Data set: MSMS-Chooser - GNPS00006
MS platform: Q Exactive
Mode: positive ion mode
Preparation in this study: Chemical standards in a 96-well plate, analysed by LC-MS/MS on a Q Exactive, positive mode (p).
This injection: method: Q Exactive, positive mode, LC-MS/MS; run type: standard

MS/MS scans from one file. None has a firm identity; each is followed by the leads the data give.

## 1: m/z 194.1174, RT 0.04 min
strong (>30%): 135.0443 [C8H7O2+ (C3H9N lost)] 194.1179 [C11H16NO2+ precursor]
medium (5-30%): 58.0660 [C3H8N+] 84.9604 102.9709
weak (<5%): 95.0494 107.0495 [C7H7O+ (C4H9NO lost)] 120.9814 149.0598
ID: Tentatively (4-carboxyphenyl)methyl-trimethylazanium, C[N+](C)(C)Cc1ccc(C(=O)O)cc1 (C11H16NO2, [M]+). Estimated probability 0.53.
Chance of each structure for C11H16NO2 [M]+: (4-carboxyphenyl)methyl-trimethylazanium, C[N+](C)(C)Cc1ccc(C(=O)O)cc1: 53%; (3-carboxyphenyl)methyl-trimethylazanium, C[N+](C)(C)Cc1cccc(C(=O)O)c1: 5%; something else: 42%

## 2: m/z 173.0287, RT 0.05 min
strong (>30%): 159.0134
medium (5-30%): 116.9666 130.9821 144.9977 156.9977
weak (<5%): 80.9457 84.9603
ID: Probably not a sample metabolite as such: magnesium adduct ion, MgC4H6N4ONa+. Estimated probability 0.83.

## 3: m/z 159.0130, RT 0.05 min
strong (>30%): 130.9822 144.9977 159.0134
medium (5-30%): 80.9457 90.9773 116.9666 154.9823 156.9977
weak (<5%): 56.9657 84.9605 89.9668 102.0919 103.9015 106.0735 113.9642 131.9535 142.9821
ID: Likely inorganic or metal-containing ion. Estimated probability 0.80.

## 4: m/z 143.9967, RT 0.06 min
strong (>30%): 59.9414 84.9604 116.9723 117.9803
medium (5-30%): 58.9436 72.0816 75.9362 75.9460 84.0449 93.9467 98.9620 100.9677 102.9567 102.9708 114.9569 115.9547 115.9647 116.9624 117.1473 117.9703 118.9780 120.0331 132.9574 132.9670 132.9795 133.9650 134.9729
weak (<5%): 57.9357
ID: Likely inorganic or metal-containing ion. Estimated probability 0.80.

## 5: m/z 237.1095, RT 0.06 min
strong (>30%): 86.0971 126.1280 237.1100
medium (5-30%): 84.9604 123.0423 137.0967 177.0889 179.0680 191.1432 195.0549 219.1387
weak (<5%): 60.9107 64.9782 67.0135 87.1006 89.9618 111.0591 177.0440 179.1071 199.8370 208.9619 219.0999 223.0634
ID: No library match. No confident formula. Losses from the precursor: H2O to 219.0999, C2H4O2 to 177.0889. Low-mass fragments fit 137.0967 C9H13O+.

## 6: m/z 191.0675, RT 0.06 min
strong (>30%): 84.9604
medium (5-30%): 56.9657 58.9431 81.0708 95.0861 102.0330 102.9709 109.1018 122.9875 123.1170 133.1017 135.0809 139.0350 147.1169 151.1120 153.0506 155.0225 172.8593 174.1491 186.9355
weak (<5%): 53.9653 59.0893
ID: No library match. No confident formula. Low-mass fragments fit 135.0809 C9H11O+, 95.0861 C7H11+.

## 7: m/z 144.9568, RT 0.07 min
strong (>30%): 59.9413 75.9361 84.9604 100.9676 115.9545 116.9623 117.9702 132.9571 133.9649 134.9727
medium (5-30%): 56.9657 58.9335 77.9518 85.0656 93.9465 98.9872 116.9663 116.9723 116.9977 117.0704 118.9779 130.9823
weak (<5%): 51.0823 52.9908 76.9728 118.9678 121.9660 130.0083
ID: Likely inorganic or metal-containing ion. Estimated probability 0.80.

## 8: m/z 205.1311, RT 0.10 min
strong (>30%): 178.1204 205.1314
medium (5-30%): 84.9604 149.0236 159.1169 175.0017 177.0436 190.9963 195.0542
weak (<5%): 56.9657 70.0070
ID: Best ion formula, uncertain: C10H18N2NaO+.

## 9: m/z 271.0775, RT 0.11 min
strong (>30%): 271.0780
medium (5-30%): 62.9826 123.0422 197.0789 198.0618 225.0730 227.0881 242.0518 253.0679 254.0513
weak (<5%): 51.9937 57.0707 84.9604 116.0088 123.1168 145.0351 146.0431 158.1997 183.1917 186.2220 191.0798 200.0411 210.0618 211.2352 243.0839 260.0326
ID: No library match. No confident formula. Losses from the precursor: NH3 to 254.0513, H2O to 253.0679, CH2O2 to 225.0730, C2H2O3 to 197.0789.

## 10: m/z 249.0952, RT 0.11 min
strong (>30%): 84.9604 112.0374 [C3H7NNaO2+] 249.0960 [C9H14N4NaO3+ precursor]
medium (5-30%): 102.9710 132.0535 [C5H7N3Na+] 160.0486 [C6H7N3NaO+ (C3H7NO2 lost)] 170.0125 174.8391 178.0589 [C6H9N3NaO2+ (C3H5NO lost)] 184.0281 185.0364 186.0441 191.0682 203.1045 231.0999 232.0693 [C9H11N3NaO3+ (NH3 lost)]
weak (<5%): 55.9759
ID: Tentatively Carnosine, NCCC(=O)NC(Cc1cnc[nH]1)C(=O)O (C9H14N4O3, [M+Na]+). This ion alone may not settle the call. Estimated probability 0.68.

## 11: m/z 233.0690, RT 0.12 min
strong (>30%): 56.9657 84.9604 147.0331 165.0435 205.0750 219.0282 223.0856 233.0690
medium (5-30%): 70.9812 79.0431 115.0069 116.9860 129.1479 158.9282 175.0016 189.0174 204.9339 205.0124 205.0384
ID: Probably not a sample metabolite as such: calcium adduct ion, CaC8H17O5+. Estimated probability 0.61.

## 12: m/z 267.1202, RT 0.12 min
strong (>30%): 267.1206 [C12H20NaO5+ precursor]
medium (5-30%): 84.9603 93.0435 109.1016 [C8H13+] 110.9303 117.9117 123.0420 [C5H8NaO2+] 123.0808 [C8H11O+] 150.8460 179.1046 [C9H16NaO2+ (C3H4O3 lost)] 183.1039 209.0788 [C9H14NaO4+ (C3H6O lost)]
weak (<5%): 83.1126
ID: Composition C12H20NaO5+; not identified further. This scan alone may not settle the call. Estimated probability 0.92.

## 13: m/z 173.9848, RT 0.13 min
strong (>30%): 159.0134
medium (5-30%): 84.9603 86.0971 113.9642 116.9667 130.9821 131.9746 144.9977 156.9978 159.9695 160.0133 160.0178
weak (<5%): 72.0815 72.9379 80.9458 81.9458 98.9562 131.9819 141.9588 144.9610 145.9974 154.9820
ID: Likely inorganic or metal-containing ion. Estimated probability 0.80.

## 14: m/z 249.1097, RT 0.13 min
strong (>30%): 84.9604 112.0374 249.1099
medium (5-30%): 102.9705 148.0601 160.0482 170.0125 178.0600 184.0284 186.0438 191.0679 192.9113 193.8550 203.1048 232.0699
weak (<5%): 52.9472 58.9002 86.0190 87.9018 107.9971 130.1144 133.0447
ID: Best ion formula, uncertain: C12H18NaO4+. This spectrum alone may not be enough to confirm it.

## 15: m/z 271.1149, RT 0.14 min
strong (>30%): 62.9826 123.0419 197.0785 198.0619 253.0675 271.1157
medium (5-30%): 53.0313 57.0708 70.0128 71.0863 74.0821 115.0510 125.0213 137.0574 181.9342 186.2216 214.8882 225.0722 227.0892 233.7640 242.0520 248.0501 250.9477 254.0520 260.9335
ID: Best ion formula, uncertain: C11H20NaO6+. This spectrum alone may not be enough to confirm it.

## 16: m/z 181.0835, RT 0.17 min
strong (>30%): 123.0420 [C5H8NaO2+ (C3H6O lost)] 181.0838 [C8H14NaO3+ precursor]
medium (5-30%): 84.9604 122.0715 123.0807 [C8H11O+ (H3NaO2 lost)] 159.0133
weak (<5%): 102.9706 110.0716 121.1016 135.0808 139.0755 149.0235 158.0168
ID: Best ion formula, uncertain: C8H14NaO3+. Estimated probability 0.87.
Chance of each structure for C8H14O3 [M+Na]+: 1-hydroxypropyl 2-methylbut-2-enoate, CC=C(C)C(=O)OC(O)CC: 27%; 4-hydroxy-4-methylheptane-2,6-dione, CC(=O)CC(C)(O)CC(C)=O: 9%; 1-hydroxypropyl 3-methylbut-2-enoate, CCC(O)OC(=O)C=C(C)C: 7%; 6-hydroxy-6-methylheptane-2,4-dione, CC(=O)CC(=O)CC(C)(C)O: 6%; something else: 51%
